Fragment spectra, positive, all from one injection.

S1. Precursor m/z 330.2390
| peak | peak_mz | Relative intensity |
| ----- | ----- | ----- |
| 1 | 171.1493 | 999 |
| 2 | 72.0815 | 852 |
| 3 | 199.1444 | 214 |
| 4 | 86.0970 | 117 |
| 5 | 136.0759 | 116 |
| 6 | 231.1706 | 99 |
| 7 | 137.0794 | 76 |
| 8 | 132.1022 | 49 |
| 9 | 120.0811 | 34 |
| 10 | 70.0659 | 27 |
Likely formula C16H31N3O4 ([M+H]+, ion C16H32N3O4+). (p = 0.98). Retention time: 536 s.
Fragment ions: 231.1706 C11H23N2O3+ (loss of C5H9NO) | 199.1444 C10H19N2O2+ | 171.1493 C9H19N2O+ | 136.0759 C8H10NO+ | 132.1022 C6H14NO2+ | 86.0970 C5H12N+ | 72.0815 C4H10N+
Structure candidates for C16H31N3O4 [M+H]+, most likely first: Val-Val-Leu, CC(C)CC(NC(=O)C(NC(=O)C(N)C(C)C)C(C)C)C(=O)O, p=0.29 | Val-Val-Ile, CCC(C)C(NC(=O)C(NC(=O)C(N)C(C)C)C(C)C)C(=O)O, p=0.18 | none of these, p=0.53

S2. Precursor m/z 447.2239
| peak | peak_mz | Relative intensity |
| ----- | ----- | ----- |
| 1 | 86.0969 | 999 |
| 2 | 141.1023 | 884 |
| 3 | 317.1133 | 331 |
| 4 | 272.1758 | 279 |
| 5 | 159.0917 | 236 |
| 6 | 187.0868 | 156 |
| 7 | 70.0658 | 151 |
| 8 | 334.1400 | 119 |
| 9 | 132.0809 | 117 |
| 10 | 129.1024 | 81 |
[M+H]+ of C22H30N4O6; a weak lead is CCC(C)C(N)C(=O)NC(Cc1c[nH]c2ccccc12)C(=O)NC(CCC(=O)O)C(=O)O or something close to it. Class: Polypeptides. (p = 0.53). Retention time: 540 s.
Fragment ions: 334.1400 C16H20N3O5+ | 317.1133 C16H17N2O5+ | 272.1758 C16H22N3O+ | 187.0868 C11H11N2O+ | 159.0917 C10H11N2+ | 141.1023 C7H13N2O+ | 132.0809 C9H10N+ | 129.1024 C6H13N2O+ | 86.0969 C5H12N+ | 70.0658 C4H8N+
Structure candidates for C22H30N4O6 [M+H]+, most likely first: CCC(C)C(N)C(=O)NC(Cc1c[nH]c2ccccc12)C(=O)NC(CCC(=O)O)C(=O)O, p=0.29 | CC(C)CC(N)C(=O)NC(Cc1c[nH]c2ccccc12)C(=O)NC(CCC(=O)O)C(=O)O, p=0.05 | none of these, p=0.66

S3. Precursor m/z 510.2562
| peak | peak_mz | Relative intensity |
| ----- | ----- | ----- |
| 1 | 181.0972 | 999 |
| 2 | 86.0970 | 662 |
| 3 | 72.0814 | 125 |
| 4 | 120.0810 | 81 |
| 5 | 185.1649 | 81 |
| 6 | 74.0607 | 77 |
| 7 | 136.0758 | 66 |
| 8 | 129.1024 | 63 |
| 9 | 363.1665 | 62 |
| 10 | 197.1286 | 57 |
Tentative composition C23H36N5O8+. (p = 0.51). Retention time: 537 s.
Fragment ions: 363.1665 C17H23N4O5+ | 197.1286 C10H17N2O2+ | 185.1649 C10H21N2O+ | 181.0972 C9H13N2O2+ | 136.0758 C8H10NO+ | 129.1024 C6H13N2O+ | 120.0810 C8H10N+ | 86.0970 C5H12N+ | 74.0607 C3H8NO+ | 72.0814 C4H10N+

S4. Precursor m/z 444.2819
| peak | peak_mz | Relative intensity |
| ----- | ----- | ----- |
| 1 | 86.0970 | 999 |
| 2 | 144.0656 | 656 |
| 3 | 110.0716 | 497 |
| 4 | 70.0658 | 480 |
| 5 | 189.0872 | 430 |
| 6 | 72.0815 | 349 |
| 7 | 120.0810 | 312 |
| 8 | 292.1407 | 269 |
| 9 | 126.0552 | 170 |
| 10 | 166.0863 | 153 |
Likely formula C20H37N5O6 ([M+H]+, ion C20H38N5O6+). This scan alone may not settle the call. (p = 0.90). Retention time: 540 s.
Fragment ions: 189.0872 C7H13N2O4+ | 166.0863 C9H12NO2+ | 144.0656 C6H10NO3+ | 126.0552 C6H8NO2+ | 120.0810 C8H10N+ | 110.0716 C5H8N3+ | 86.0970 C5H12N+ | 72.0815 C4H10N+ | 70.0658 C4H8N+

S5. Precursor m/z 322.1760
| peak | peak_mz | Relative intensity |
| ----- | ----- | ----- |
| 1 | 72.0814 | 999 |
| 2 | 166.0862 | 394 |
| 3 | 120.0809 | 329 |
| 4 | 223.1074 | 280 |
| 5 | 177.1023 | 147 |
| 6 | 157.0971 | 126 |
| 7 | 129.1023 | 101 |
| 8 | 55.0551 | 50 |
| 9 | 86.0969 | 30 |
[M+H]+ of C16H23N3O4; a weak lead is Val-Gly-Phe, CC(C)C(N)C(=O)NCC(=O)NC(Cc1ccccc1)C(=O)O or something close to it. Class: Polypeptides. (p = 0.58). Retention time: 539 s.
Fragment ions: 177.1023 C10H13N2O+ | 166.0862 C9H12NO2+ | 157.0971 C7H13N2O2+ | 129.1023 C6H13N2O+ | 120.0809 C8H10N+ | 72.0814 C4H10N+ | 55.0551 C4H7+
Structure candidates for C16H23N3O4 [M+H]+, most likely first: Val-Gly-Phe, CC(C)C(N)C(=O)NCC(=O)NC(Cc1ccccc1)C(=O)O, p=0.58 | none of these, p=0.42

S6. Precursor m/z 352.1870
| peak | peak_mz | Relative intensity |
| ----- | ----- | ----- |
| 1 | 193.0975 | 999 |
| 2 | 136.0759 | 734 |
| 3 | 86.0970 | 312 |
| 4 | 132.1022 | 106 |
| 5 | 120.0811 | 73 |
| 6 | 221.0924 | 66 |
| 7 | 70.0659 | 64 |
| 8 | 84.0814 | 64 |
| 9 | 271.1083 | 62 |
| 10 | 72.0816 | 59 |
[M+H]+ of C17H25N3O5; a weak lead is Tyr-Gly-Leu, CC(C)CC(NC(=O)CNC(=O)C(N)Cc1ccc(O)cc1)C(=O)O or something close to it. (p = 0.52). Retention time: 534 s.
Fragment ions: 271.1083 C15H15N2O3+ (loss of C2H11NO2) | 221.0924 C11H13N2O3+ | 193.0975 C10H13N2O2+ | 136.0759 C8H10NO+ | 132.1022 C6H14NO2+ | 120.0811 C8H10N+ | 86.0970 C5H12N+ | 84.0814 C5H10N+ | 72.0816 C4H10N+ | 70.0659 C4H8N+
Structure candidates for C17H25N3O5 [M+H]+, most likely first: Tyr-Gly-Leu, CC(C)CC(NC(=O)CNC(=O)C(N)Cc1ccc(O)cc1)C(=O)O, p=0.23 | Tyr-Gly-Ile, CCC(C)C(NC(=O)CNC(=O)C(N)Cc1ccc(O)cc1)C(=O)O, p=0.07 | none of these, p=0.70

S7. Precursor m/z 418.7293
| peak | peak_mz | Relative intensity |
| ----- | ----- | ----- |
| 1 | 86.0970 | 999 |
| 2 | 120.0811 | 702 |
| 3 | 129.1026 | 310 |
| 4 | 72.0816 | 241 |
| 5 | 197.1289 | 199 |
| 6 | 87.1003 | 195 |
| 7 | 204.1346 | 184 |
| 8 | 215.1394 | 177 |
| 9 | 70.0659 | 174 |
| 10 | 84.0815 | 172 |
Fragments with one fitting formula: 120.0811 C8H10N+, 86.0970 C5H12N+, 84.0815 C5H10N+, 72.0816 C4H10N+, 70.0659 C4H8N+. Often a marker: 120.0811 (phenylalanine immonium), 86.0970 (leucine or isoleucine immonium), 84.0815 (lysine or pipecolate immonium); isomers are possible. Retention time: 537 s.

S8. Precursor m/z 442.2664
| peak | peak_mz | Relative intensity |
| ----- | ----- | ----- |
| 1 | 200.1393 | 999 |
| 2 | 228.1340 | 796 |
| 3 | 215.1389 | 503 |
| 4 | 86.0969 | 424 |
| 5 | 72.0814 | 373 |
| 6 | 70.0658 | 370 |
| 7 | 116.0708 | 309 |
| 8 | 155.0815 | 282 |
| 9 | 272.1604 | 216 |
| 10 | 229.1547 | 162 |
Likely formula C20H35N5O6 ([M+H]+, ion C20H36N5O6+). (p = 0.89). Retention time: 538 s.
Fragment ions: 272.1604 C12H22N3O4+ | 229.1547 C11H21N2O3+ | 200.1393 C9H18N3O2+ | 155.0815 C7H11N2O2+ | 116.0708 C5H10NO2+ | 86.0969 C5H12N+ | 72.0814 C4H10N+ | 70.0658 C4H8N+
Structure candidates for C20H35N5O6 [M+H]+, most likely first: CCC(C)C(NC(=O)C(N)CC(N)=O)C(=O)NC(C(=O)N1CCCC1C(=O)O)C(C)C (in silico), p=0.10 | CC(C)CC(NC(=O)C(N)CC(N)=O)C(=O)NC(C(=O)N1CCCC1C(=O)O)C(C)C (in silico), p=0.03 | none of these, p=0.87

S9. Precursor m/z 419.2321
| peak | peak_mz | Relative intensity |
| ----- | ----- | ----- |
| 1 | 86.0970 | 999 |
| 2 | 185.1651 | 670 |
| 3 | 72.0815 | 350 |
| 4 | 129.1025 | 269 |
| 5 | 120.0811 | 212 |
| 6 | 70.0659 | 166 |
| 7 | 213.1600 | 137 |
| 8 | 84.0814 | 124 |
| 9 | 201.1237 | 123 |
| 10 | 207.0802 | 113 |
Fragments with one fitting formula: 120.0811 C8H10N+, 86.0970 C5H12N+, 84.0814 C5H10N+, 72.0815 C4H10N+, 70.0659 C4H8N+. Often a marker: 120.0811 (phenylalanine immonium), 86.0970 (leucine or isoleucine immonium), 70.0659 (proline immonium); isomers are possible. Formula candidates: C18H35N4O5S+ 0.09. Retention time: 540 s.

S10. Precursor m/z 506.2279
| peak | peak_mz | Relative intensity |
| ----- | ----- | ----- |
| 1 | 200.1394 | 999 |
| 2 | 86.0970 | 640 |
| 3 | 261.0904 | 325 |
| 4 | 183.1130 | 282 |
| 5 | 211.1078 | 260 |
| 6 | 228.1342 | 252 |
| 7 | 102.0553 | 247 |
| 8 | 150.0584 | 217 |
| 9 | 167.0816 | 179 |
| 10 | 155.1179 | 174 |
Fragments with one fitting formula: 102.0553 C4H8NO2+, 86.0970 C5H12N+. Often a marker: 86.0970 (leucine or isoleucine immonium); isomers are possible. Retention time: 539 s.

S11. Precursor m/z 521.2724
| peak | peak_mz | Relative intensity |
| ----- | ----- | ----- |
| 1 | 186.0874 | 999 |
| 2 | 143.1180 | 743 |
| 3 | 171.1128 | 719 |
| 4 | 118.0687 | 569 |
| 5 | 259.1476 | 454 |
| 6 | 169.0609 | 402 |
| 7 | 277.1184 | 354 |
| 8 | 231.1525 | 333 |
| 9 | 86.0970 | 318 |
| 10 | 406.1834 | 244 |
Likely formula C24H36N6O7 ([M+H]+, ion C24H37N6O7+). (p = 0.77). Retention time: 535 s.
Fragment ions: 277.1184 C14H17N2O4+ | 186.0874 C7H12N3O3+ | 171.1128 C8H15N2O2+ | 169.0609 C7H9N2O3+ | 143.1180 C7H15N2O+ | 86.0970 C5H12N+

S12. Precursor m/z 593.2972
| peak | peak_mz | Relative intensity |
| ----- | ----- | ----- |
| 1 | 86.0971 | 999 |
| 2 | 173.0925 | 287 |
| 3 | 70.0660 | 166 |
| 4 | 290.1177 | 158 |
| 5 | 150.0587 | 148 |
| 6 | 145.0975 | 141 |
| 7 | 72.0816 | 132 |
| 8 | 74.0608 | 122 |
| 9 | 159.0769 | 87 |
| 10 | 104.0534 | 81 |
Fragments with one fitting formula: 173.0925 C7H13N2O3+, 159.0769 C6H11N2O3+, 145.0975 C6H13N2O2+, 86.0971 C5H12N+, 74.0608 C3H8NO+, 72.0816 C4H10N+, 70.0660 C4H8N+. Often a marker: 86.0971 (leucine or isoleucine immonium), 70.0660 (proline immonium); isomers are possible. Retention time: 534 s.

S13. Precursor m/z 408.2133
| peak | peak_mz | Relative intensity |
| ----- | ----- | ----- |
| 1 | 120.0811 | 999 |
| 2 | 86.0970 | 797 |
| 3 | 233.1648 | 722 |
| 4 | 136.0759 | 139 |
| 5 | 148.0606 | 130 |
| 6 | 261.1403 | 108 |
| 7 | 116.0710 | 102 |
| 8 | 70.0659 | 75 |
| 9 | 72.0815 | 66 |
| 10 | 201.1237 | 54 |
[M+H]+ of C20H29N3O6; a weak lead is Leu-Phe-Glu, CC(C)CC(N)C(=O)NC(Cc1ccccc1)C(=O)NC(CCC(=O)O)C(=O)O or something close to it. Class: Polypeptides. (p = 0.52). Retention time: 535 s.
Fragment ions: 261.1403 C18H17N2+ | 233.1648 C14H21N2O+ | 201.1237 C9H17N2O3+ | 148.0606 C5H10NO4+ | 136.0759 C8H10NO+ | 120.0811 C8H10N+ | 116.0710 C5H10NO2+ | 86.0970 C5H12N+ | 72.0815 C4H10N+ | 70.0659 C4H8N+
Structure candidates for C20H29N3O6 [M+H]+, most likely first: Ile-Phe-Glu, CCC(C)C(N)C(=O)NC(Cc1ccccc1)C(=O)NC(CCC(=O)O)C(=O)O, p=0.17 | Leu-Phe-Glu, CC(C)CC(N)C(=O)NC(Cc1ccccc1)C(=O)NC(CCC(=O)O)C(=O)O, p=0.12 | none of these, p=0.71

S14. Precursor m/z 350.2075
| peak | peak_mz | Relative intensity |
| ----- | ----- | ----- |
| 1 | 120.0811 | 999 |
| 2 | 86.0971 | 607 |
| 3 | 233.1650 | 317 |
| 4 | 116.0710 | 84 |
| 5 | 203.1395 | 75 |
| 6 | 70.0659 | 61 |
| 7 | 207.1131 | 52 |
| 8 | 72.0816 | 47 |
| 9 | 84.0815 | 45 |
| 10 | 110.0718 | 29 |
[M+H]+ of C18H27N3O4; a weak lead is Phe-Ile-Ala, CCC(C)C(NC(=O)C(N)Cc1ccccc1)C(=O)NC(C)C(=O)O or something close to it. Class: Polypeptides. (p = 0.52). Retention time: 537 s.
Fragment ions: 233.1650 C14H21N2O+ | 207.1131 C11H15N2O2+ | 203.1395 C9H19N2O3+ | 120.0811 C8H10N+ | 116.0710 C5H10NO2+ | 86.0971 C5H12N+ | 84.0815 C5H10N+ | 72.0816 C4H10N+ | 70.0659 C4H8N+
Structure candidates for C18H27N3O4 [M+H]+, most likely first: Phe-Ile-Ala, CCC(C)C(NC(=O)C(N)Cc1ccccc1)C(=O)NC(C)C(=O)O, p=0.06 | Leu-Phe-Ala, CC(C)CC(N)C(=O)NC(Cc1ccccc1)C(=O)NC(C)C(=O)O, p=0.06 | Ile-Phe-Ala, CCC(C)C(N)C(=O)NC(Cc1ccccc1)C(=O)NC(C)C(=O)O, p=0.04 | Phe-Ala-Ile, CCC(C)C(NC(=O)C(C)NC(=O)C(N)Cc1ccccc1)C(=O)O, p=0.03 | none of these, p=0.81

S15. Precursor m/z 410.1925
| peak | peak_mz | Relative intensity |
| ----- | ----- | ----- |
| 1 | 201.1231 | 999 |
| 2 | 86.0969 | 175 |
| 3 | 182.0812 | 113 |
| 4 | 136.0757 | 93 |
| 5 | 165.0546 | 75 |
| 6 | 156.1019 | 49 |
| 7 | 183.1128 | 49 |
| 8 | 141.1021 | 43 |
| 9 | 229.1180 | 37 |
[M+H]+ of C19H27N3O7; a weak lead is Asp-Ile-Tyr, CCC(C)C(NC(=O)C(N)CC(=O)O)C(=O)NC(Cc1ccc(O)cc1)C(=O)O or something close to it. Class: Polypeptides. (p = 0.52). Retention time: 539 s.
Fragment ions: 201.1231 C9H17N2O3+ | 183.1128 C9H15N2O2+ | 182.0812 C9H12NO3+ | 165.0546 C9H9O3+ | 156.1019 C8H14NO2+ | 141.1021 C7H13N2O+ | 136.0757 C8H10NO+ | 86.0969 C5H12N+
Structure candidates for C19H27N3O7 [M+H]+, most likely first: Asp-Ile-Tyr, CCC(C)C(NC(=O)C(N)CC(=O)O)C(=O)NC(Cc1ccc(O)cc1)C(=O)O, p=0.32 | Asp-Leu-Tyr, CC(C)CC(NC(=O)C(N)CC(=O)O)C(=O)NC(Cc1ccc(O)cc1)C(=O)O, p=0.08 | none of these, p=0.60

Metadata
Species: Mus musculus
Instrument: Q-Exactive
Preparation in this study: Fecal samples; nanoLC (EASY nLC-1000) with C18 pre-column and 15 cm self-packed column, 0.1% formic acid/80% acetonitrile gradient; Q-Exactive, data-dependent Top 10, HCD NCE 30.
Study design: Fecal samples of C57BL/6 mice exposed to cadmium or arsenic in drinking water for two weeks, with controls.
Method: nanoLC Q-Exactive positive DDA
Time: 2 weeks exposure
Medium: drinking water
Strain: C57BL/6
Material: feces
Dataset: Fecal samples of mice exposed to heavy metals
